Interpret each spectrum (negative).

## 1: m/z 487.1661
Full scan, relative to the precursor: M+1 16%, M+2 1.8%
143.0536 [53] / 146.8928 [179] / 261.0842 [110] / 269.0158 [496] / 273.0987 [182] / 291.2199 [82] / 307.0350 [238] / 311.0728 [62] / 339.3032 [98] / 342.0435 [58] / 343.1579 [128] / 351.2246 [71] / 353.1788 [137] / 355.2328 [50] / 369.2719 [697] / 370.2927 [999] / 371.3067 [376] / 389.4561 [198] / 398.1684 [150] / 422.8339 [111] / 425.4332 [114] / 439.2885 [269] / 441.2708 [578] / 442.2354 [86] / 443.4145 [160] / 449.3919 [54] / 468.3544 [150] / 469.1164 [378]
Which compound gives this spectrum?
Best ion formula, uncertain: C18H31O15-. Some main peaks are unassigned, so the spectrum may be mixed. Elutes at 23.8 min. Energy setting: 35.

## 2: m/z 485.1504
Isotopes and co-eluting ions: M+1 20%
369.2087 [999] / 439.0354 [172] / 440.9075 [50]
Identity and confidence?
Tentative formulas, best first: C24H26FN4O2S2- 0.16. Elutes at 24.0 min. Energy setting: 35.

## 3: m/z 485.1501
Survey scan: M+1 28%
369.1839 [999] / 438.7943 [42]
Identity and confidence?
Tentative formulas, best first: C22H31O8P2- 0.39. Elutes at 24.1 min. Energy setting: 35.

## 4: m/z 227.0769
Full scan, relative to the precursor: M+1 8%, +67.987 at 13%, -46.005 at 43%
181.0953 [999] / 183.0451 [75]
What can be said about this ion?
Best ion formula, uncertain: C7H15O8-. Some main peaks are unassigned, so the spectrum may be mixed. Elutes at 24.1 min. Energy setting: 35.

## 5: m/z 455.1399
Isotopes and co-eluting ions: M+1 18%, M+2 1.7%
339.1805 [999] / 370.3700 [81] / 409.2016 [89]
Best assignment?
Tentative formulas, best first: C21H29O7P2- 0.26. Elutes at 24.2 min. Energy setting: 35.

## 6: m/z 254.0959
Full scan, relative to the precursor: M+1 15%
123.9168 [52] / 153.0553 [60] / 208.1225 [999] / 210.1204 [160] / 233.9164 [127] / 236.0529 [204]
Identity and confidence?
Best ion formula, uncertain: C9H17O8-. What was isolated is the M+1 isotope of that ion. Elutes at 24.3 min. Energy setting: 35.

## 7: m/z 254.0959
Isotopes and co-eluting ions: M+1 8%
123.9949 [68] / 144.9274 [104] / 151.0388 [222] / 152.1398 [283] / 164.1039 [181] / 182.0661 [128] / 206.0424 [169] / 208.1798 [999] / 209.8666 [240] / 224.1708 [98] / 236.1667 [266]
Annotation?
Best ion formula, uncertain: C9H17O8-. What was isolated is the M+1 isotope of that ion. Elutes at 24.3 min. Energy setting: 35.

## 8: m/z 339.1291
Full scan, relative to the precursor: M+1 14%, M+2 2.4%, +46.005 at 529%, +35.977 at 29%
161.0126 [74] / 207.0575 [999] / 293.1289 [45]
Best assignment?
The ion is C13H23O10-. A better scan would help confirm this. Some main peaks are unassigned, so the spectrum may be mixed. Elutes at 24.4 min. Energy setting: 35.

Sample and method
Listed for the study as a whole: Petroselinum crispum, blank sample
Acquired on: LTQ-FT (Thermo Fisher Scientific)
This injection: tissue: shoot; cultivar: Paramount; treatment: cultivation shelf grown; organism: Petroselinum crispum
Title: LC-MS analysis of parsley
